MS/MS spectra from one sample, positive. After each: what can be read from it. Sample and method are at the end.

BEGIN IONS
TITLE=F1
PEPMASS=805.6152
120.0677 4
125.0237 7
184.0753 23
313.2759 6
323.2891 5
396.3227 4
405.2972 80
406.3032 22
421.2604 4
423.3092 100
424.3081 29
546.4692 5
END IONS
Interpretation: Tentative composition C46H86NaO9+. This ion alone may not settle the call. RT = 762 s.
Peak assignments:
  125.0237: C6H5O3+
  405.2972: C23H42NaO4+

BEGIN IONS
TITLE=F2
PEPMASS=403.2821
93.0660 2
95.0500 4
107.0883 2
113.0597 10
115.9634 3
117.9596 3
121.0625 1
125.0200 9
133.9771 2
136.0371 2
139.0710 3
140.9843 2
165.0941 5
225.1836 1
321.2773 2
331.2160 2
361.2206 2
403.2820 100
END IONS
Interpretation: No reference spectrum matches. No confident formula. Fragments with one fitting formula: 95.0500 C6H7O+. RT = 695 s

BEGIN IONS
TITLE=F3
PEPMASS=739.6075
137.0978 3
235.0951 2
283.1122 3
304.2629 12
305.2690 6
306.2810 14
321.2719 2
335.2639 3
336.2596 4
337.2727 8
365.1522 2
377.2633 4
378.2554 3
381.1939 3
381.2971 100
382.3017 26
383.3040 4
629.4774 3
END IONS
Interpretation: Tentative composition C42H84NaO8+. RT = 683 s.
Peak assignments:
  381.2971: C21H42NaO4+

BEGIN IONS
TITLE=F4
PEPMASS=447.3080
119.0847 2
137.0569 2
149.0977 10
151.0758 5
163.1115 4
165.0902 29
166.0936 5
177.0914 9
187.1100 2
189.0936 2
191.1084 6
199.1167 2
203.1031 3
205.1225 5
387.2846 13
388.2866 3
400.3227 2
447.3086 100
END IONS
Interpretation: Tentative composition C25H44NaO5+. RT = 721 s.
Peak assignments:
  119.0847: C9H11+
  137.0569: C6H10NaO2+
  151.0758: C9H11O2+
  163.1115: C11H15O+
  165.0902: C10H13O2+
  177.0914: C11H13O2+
  187.1100: C11H16NaO+
  203.1031: C11H16NaO2+
  205.1225: C13H17O2+
  447.3086: precursor

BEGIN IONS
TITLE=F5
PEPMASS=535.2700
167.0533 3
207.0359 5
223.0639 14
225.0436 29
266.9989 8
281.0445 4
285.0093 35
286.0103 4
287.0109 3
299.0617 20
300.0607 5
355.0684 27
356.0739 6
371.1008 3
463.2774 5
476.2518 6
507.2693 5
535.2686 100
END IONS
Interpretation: Likely siloxane background ion. RT = 731 s

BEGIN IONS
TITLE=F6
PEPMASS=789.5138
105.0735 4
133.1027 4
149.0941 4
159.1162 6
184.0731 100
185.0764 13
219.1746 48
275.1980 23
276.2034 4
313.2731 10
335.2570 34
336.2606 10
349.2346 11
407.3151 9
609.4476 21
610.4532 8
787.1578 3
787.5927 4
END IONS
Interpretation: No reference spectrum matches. No confident formula. Losses from the precursor: C6H12O6 to 609.4476. Fragments with one fitting formula: 159.1162 C12H15+. RT = 746 s

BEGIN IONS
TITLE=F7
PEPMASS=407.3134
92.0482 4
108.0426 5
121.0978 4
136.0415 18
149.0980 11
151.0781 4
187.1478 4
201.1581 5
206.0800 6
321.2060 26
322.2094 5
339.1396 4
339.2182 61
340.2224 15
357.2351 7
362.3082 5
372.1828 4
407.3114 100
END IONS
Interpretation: The ion is C23H44NaO4+. This ion alone may not settle the call. RT = 710 s

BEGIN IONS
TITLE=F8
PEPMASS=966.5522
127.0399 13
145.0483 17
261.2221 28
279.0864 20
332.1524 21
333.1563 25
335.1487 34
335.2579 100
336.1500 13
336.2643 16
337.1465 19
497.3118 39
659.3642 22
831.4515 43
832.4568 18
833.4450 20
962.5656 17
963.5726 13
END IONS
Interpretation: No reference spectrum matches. No confident formula. Fragments with one fitting formula: 127.0399 C6H7O3+. RT = 772 s

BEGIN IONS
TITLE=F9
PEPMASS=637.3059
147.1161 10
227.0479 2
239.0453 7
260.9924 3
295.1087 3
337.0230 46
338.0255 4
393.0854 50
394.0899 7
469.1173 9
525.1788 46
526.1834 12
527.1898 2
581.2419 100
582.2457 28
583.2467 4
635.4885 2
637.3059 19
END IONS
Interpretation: Tentative composition C33H51O8P2+. RT = 713 s.
Candidates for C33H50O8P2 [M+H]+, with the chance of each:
  CC(C)(C)c1ccc(OP2(=O)OCC3(CO2)COP(=O)(Oc2ccc(C(C)(C)C)cc2C(C)(C)C)OC3)c(C(C)(C)C)c1: 0.47
  not listed: 0.53
Peak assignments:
  147.1161: C11H15+
  239.0453: C4H17O7P2+
  337.0230: C11H15O8P2+
  393.0854: C15H23O8P2+
  469.1173: C21H27O8P2+ (loss of C12H24)
  525.1788: C25H35O8P2+ (loss of C8H16)
  581.2419: C29H43O8P2+ (loss of C4H8)
  637.3059: precursor

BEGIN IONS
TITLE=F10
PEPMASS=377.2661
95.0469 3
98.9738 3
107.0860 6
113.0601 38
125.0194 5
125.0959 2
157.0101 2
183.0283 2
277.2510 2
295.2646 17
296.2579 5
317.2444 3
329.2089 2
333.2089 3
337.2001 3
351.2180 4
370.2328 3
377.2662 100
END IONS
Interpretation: Tentative composition C21H38NaO4+. RT = 674 s.
Candidates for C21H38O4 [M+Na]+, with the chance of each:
  CCCCCCC=CCCCCCCCC(=O)CC(O)COC(C)=O (in silico): 0.13
  not listed: 0.87
Peak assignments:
  95.0469: C4H8NaO+
  107.0860: C8H11+
  113.0601: C6H9O2+
  125.0959: C8H13O+
  295.2646: C19H35O2+ (loss of C2H3NaO2)
  317.2444: C19H34NaO2+ (loss of C2H4O2)
  377.2662: precursor

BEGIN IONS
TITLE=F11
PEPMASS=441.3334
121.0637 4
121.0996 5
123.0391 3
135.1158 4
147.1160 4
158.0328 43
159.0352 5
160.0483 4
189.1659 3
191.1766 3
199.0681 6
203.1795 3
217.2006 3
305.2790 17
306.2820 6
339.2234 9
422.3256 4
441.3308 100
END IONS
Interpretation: Tentative composition C27H46NaO3+. This scan alone may not settle the call. RT = 712 s

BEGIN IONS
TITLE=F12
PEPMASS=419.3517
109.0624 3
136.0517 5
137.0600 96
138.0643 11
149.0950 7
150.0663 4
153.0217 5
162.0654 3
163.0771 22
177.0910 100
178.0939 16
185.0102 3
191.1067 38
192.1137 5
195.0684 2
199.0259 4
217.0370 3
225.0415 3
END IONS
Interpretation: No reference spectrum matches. Ranked ion formulas (unconfirmed): C27H47O3+ (score 0.86, explains 48%). Under C27H47O3+: fragments: 191.1067 C12H15O2+, 177.0910 C11H13O2+, 137.0600 C8H9O2+. RT = 730 s

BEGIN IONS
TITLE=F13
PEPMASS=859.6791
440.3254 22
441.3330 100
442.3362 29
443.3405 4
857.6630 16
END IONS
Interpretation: Tentative composition C54H92NaO6+. Likely class: Steroids and steroid derivatives. RT = 714 s.
Peak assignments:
  440.3254: C27H45NaO3+•
  441.3330: C27H46NaO3+

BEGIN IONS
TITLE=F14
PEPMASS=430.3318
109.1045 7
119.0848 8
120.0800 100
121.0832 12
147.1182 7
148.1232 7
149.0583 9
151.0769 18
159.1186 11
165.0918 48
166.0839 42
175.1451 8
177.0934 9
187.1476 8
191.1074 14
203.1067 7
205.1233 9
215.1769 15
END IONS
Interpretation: Likely the lipid FA 18:1 amide of phenylalanine (C27H43NO3, [M+H]+). RT = 708 s.
Peak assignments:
  119.0848: C9H11+
  120.0800: C8H10N+
  165.0918: C10H13O2+
  187.1476: C14H19+
  191.1074: C12H15O2+
  203.1067: C13H15O2+
  205.1233: C13H17O2+

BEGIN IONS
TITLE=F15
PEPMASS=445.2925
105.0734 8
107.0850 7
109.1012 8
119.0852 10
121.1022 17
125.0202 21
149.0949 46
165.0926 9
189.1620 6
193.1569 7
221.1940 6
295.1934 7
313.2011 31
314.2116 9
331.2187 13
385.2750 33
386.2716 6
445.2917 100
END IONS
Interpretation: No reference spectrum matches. No confident formula. Fragments with one fitting formula: 119.0852 C9H11+, 109.1012 C8H13+, 107.0850 C8H11+. RT = 692 s

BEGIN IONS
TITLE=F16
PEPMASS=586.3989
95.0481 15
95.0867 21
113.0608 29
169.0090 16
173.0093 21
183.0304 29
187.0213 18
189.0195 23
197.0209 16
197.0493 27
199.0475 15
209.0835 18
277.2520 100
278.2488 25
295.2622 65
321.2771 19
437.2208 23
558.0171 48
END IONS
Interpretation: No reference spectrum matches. No confident formula. RT = 674 s

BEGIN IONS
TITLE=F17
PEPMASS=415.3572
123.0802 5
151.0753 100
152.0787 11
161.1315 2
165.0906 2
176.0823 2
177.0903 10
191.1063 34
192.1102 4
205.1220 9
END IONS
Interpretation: C28H47O2+; most likely C28H46O2 as [M+H]+. No structure assigned. Likely class: Prenol lipids. RT = 751 s.
Candidates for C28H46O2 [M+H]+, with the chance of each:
  CC(C)=CCCC(C)CCCC(C)CCCC1(C)CCc2cc(O)c(C)c(C)c2O1: 0.25
  CC(C)=CCCC(C)CCCC(C)CCCC1(C)CCc2c(C)c(O)cc(C)c2O1: 0.13
  not listed: 0.62
Peak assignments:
  123.0802: C8H11O+
  151.0753: C9H11O2+
  177.0903: C11H13O2+
  191.1063: C12H15O2+
  205.1220: C13H17O2+

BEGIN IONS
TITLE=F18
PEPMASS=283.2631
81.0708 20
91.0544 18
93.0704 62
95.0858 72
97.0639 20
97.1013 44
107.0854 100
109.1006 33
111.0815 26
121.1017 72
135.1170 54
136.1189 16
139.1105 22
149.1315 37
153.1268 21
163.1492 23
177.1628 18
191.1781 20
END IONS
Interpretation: C18H35O2+; most likely C18H34O2 as [M+H]+. No structure assigned. Likely class: Fatty Acyls. RT = 711 s.
Peak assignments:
  81.0708: C6H9+
  91.0544: C7H7+ (loss of C11H28O2)
  93.0704: C7H9+ (loss of C11H26O2)
  95.0858: C7H11+ (loss of C11H24O2)
  97.0639: C6H9O+ (loss of C12H26O)
  97.1013: C7H13+ (loss of C11H22O2)
  107.0854: C8H11+ (loss of C10H24O2)
  109.1006: C8H13+ (loss of C10H22O2)
  121.1017: C9H13+ (loss of C9H22O2)
  135.1170: C10H15+ (loss of C8H20O2)
  149.1315: C11H17+ (loss of C7H18O2)
  153.1268: C10H17O+ (loss of C8H18O)

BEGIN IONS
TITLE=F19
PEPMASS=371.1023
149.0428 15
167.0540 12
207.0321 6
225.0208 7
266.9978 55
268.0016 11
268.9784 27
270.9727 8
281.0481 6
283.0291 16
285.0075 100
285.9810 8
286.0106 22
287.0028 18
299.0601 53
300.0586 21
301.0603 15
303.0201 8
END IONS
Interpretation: Likely siloxane background ion. RT = 729 s

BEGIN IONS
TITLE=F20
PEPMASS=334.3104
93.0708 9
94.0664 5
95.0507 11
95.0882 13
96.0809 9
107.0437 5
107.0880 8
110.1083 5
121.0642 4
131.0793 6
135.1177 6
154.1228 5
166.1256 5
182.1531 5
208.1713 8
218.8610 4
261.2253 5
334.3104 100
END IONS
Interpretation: Tentative composition C22H40NO+. RT = 733 s

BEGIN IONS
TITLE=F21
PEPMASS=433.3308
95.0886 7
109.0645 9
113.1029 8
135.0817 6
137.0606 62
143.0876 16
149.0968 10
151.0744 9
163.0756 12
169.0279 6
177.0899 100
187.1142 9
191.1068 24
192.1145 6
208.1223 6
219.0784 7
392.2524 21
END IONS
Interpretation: Tentative composition C27H45O4+. This scan alone may not settle the call. RT = 682 s

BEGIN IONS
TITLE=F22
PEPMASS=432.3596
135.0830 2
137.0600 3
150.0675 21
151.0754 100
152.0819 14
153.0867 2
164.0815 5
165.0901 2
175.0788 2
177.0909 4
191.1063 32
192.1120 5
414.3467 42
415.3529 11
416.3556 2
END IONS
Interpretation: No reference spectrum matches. Ranked ion formulas (unconfirmed): C26H46N3O2+ (score 0.41, explains 78%). RT = 753 s

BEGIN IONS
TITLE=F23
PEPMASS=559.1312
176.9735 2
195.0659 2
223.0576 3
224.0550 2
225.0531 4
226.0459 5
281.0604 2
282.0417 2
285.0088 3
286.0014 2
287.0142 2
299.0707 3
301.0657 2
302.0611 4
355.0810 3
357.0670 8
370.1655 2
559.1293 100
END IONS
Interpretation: Likely siloxane background ion. This scan alone may not settle the call. RT = 729 s

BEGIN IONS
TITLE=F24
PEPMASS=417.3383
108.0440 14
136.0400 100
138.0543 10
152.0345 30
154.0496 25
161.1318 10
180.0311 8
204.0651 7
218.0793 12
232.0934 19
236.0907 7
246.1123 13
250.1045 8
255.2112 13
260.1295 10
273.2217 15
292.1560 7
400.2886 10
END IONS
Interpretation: Tentative composition C27H45O3+. This scan alone may not settle the call. Much of the strong signal is not assigned to this ion. RT = 706 s

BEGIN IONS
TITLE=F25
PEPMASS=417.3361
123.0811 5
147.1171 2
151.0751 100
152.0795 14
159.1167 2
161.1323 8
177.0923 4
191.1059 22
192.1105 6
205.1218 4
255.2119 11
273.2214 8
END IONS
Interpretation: Tentatively Tigogenin, CC1CCC2(OC1)OC1CC3C4CCC5CC(O)CCC5(C)C4CCC3(C)C1C2C or a related isomer (C27H44O3, [M+H]+). This scan alone may not settle the call. RT = 756 s.
Candidates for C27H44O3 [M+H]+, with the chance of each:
  Tigogenin, CC1CCC2(OC1)OC1CC3C4CCC5CC(O)CCC5(C)C4CCC3(C)C1C2C: 0.31
  CC1CCC2(OC1)OC1CC3C4CCC5CCC(O)CC5(C)C4CCC3(C)C1C2C: 0.17
  CC1CCC2(OC1)OC1CC3C4CCC5CCCCC5(C)C4CC(O)C3(C)C1C2C: 0.06
  CC1=C(CCC(C)CO)OC2CC3C4CCC5CC(O)CCC5(C)C4CCC3(C)C12: 0.04
  not listed: 0.42
Peak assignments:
  123.0811: C8H11O+
  151.0751: C9H11O2+
  161.1323: C12H17+
  191.1059: C12H15O2+
  205.1218: C13H17O2+
  255.2119: C19H27+ (loss of C8H18O3)
  273.2214: C19H29O+ (loss of C8H16O2)

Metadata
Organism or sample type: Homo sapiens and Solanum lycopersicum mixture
Acquired on: maXis
Study design: Benchmark dataset of defined mixtures of four extracts (NIST human serum, two human fecal samples, tomato seedling) at different ratios, run in triplicate. Three chromatographic conditions were run on a qTOF to test ordination methods.
Sample metadata: serum percent: 40; extract: 70/30 methanol/water, SPE Oasis HLB; material: mixture of human serum (NIST SRM 1950), human fecal extracts and tomato seedling extract
Data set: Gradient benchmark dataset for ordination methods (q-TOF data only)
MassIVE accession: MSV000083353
